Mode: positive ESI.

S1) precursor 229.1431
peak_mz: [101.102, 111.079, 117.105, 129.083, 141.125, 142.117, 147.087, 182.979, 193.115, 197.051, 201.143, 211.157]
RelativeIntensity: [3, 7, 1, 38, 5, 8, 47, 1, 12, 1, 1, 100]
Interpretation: Ion formula probably C12H21O4+. This scan alone may not settle the call. Some main peaks are unassigned, so the spectrum may be mixed. RT 302 s.

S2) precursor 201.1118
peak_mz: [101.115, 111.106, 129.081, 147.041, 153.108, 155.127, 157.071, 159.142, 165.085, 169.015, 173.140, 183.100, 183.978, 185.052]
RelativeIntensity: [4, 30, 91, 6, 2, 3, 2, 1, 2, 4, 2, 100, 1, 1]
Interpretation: Ion formula probably C10H17O4+. This scan alone may not settle the call. Some main peaks are unassigned, so the spectrum may be mixed. RT 302 s.

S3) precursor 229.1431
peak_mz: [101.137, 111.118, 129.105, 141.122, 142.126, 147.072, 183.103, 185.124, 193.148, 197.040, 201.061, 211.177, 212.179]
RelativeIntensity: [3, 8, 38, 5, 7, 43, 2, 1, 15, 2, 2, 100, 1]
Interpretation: Ion formula probably C12H21O4+. This scan alone may not settle the call. Some main peaks are unassigned, so the spectrum may be mixed. RT 303 s.

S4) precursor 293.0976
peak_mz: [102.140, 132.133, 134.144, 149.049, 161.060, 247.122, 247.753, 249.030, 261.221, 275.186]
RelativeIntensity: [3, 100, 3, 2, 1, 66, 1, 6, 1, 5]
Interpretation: Ion formula probably C10H17N2O8+. Another ion of the same compound would help confirm this. Some main peaks are unassigned, so the spectrum may be mixed. RT 303 s.

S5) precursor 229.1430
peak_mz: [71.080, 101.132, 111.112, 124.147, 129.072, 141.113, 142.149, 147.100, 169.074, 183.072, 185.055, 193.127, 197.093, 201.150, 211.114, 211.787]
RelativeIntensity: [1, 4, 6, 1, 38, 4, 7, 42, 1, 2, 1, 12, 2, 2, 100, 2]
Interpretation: The ion is C12H21O4+. This scan alone may not settle the call. Some main peaks are unassigned, so the spectrum may be mixed. RT 304 s.

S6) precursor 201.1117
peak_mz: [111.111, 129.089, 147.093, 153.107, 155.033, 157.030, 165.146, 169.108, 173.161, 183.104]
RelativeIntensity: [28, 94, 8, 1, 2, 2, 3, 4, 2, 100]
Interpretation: Ion formula probably C10H17O4+. This scan alone may not settle the call. Some main peaks are unassigned, so the spectrum may be mixed. RT 304 s.

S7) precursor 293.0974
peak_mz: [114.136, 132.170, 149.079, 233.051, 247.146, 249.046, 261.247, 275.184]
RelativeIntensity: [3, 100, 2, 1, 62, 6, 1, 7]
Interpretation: Ion formula probably C10H17N2O8+. Another ion of the same compound would help confirm this. Some main peaks are unassigned, so the spectrum may be mixed. RT 305 s.

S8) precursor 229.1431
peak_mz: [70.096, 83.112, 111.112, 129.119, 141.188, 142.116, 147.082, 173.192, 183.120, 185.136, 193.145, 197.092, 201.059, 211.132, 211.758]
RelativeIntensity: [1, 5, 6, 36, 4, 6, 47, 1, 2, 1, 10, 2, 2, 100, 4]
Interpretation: Ion formula probably C12H21O4+. This scan alone may not settle the call. (p = 0.74). RT 305 s.
Annotated peaks: 211.132 = C12H19O3+ (H2O lost); 147.082 = C10H11O+ (C2H10O3 lost)

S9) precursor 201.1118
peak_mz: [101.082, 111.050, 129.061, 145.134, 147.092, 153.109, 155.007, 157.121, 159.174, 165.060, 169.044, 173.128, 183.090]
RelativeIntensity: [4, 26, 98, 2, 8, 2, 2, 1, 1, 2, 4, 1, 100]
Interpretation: Ion formula probably C10H17O4+. This scan alone may not settle the call. Some main peaks are unassigned, so the spectrum may be mixed. RT 306 s.

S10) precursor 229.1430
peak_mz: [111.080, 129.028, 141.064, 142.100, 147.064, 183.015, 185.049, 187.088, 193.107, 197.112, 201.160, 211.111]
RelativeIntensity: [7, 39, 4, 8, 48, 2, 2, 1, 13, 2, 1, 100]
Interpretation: The ion is C12H21O4+. This scan alone may not settle the call. Some main peaks are unassigned, so the spectrum may be mixed. RT 307 s.

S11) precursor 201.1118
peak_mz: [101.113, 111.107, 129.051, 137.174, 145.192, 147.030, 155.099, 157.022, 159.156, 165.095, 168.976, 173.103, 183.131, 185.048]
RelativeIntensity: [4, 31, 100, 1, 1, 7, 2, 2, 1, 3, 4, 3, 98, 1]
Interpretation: Ion formula probably C10H17O4+. This scan alone may not settle the call. Some main peaks are unassigned, so the spectrum may be mixed. RT 307 s.

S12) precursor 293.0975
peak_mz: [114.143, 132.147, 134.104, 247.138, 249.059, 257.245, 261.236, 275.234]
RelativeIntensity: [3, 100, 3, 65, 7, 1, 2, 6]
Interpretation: Ion formula probably C10H17N2O8+. Another ion of the same compound would help confirm this. Some main peaks are unassigned, so the spectrum may be mixed. RT 307 s.

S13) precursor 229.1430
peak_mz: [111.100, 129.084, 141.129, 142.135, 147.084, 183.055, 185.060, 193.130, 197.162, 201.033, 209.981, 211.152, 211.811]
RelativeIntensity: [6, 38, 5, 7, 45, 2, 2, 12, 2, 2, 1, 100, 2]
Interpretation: Ion formula probably C12H21O4+. This scan alone may not settle the call. Some main peaks are unassigned, so the spectrum may be mixed. RT 308 s.

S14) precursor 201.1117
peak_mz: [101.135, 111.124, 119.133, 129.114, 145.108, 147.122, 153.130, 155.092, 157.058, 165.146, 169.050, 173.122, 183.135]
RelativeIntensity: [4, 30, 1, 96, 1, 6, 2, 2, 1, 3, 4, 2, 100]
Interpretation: Ion formula probably C10H17O4+. This scan alone may not settle the call. Some main peaks are unassigned, so the spectrum may be mixed. RT 308 s.

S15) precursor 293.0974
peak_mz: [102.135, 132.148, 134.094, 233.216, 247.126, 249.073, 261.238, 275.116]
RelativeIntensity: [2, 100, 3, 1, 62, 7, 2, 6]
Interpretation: Ion formula probably C10H17N2O8+. Another ion of the same compound would help confirm this. Some main peaks are unassigned, so the spectrum may be mixed. RT 308 s.

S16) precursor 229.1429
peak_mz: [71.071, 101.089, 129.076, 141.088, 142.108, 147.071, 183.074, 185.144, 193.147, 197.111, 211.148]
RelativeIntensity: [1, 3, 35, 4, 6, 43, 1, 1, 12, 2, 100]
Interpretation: Ion formula probably C12H21O4+. This scan alone may not settle the call. Some main peaks are unassigned, so the spectrum may be mixed. RT 309 s.

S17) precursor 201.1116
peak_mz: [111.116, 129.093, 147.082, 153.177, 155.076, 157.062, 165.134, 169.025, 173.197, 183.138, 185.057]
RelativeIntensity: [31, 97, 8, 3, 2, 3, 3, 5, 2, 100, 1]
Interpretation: Ion formula probably C10H17O4+. This scan alone may not settle the call. (p = 0.79). RT 309 s.
Annotated peaks: 147.082 = C10H11O+ (3 H2O lost); 129.093 = C7H13O2+ (C3H4O2 lost); 111.116 = C8H15+ (C2H2O4 lost)

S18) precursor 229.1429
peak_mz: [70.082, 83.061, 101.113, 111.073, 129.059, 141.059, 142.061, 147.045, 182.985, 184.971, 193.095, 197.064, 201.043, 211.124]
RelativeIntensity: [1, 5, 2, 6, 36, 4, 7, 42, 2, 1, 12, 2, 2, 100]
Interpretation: Ion formula probably C12H21O4+. This scan alone may not settle the call. Some main peaks are unassigned, so the spectrum may be mixed. RT 310 s.

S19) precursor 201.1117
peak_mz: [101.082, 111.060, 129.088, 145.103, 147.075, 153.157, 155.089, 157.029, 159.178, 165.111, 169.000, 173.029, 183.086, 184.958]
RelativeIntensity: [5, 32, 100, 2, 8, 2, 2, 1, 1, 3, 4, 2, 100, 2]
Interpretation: Ion formula probably C10H17O4+. This scan alone may not settle the call. Some main peaks are unassigned, so the spectrum may be mixed. RT 310 s.

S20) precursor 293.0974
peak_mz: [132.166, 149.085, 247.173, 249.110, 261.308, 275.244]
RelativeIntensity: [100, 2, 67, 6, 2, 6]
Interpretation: Ion formula probably C10H17N2O8+. Another ion of the same compound would help confirm this. Some main peaks are unassigned, so the spectrum may be mixed. RT 311 s.

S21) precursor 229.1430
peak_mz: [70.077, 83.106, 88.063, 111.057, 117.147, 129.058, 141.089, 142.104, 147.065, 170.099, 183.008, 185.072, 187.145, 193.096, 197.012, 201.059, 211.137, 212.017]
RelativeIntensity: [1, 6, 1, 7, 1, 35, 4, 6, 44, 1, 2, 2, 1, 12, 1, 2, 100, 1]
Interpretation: Ion formula probably C12H21O4+. This scan alone may not settle the call. Some main peaks are unassigned, so the spectrum may be mixed. RT 311 s.

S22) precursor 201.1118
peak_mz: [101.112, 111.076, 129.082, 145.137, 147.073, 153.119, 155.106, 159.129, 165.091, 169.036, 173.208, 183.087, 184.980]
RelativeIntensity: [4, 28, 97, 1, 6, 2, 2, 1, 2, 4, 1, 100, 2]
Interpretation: Ion formula probably C10H17O4+. This scan alone may not settle the call. Some main peaks are unassigned, so the spectrum may be mixed. RT 311 s.

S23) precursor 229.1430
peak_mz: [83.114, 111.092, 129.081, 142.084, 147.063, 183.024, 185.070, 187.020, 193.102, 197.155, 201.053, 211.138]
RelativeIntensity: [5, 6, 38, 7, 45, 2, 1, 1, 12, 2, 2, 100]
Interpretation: Ion formula probably C12H21O4+. This scan alone may not settle the call. Some main peaks are unassigned, so the spectrum may be mixed. RT 312 s.

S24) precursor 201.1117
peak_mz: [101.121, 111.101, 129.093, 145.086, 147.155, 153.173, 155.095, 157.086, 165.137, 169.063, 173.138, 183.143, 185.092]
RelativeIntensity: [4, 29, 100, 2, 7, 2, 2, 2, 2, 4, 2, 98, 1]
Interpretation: Ion formula probably C10H17O4+. This scan alone may not settle the call. Some main peaks are unassigned, so the spectrum may be mixed. RT 313 s.

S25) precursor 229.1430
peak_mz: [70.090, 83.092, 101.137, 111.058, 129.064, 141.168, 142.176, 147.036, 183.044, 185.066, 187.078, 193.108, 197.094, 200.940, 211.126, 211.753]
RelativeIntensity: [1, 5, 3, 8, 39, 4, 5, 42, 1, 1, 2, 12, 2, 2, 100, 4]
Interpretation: Ion formula probably C12H21O4+. This scan alone may not settle the call. Some main peaks are unassigned, so the spectrum may be mixed. RT 314 s.

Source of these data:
Source: Homo sapiens
Acquired on: LTQ Orbitrap Velos (Thermo Scientific)
Study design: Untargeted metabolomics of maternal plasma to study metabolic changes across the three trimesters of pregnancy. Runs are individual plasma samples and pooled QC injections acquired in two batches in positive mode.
Material: maternal plasma
Project: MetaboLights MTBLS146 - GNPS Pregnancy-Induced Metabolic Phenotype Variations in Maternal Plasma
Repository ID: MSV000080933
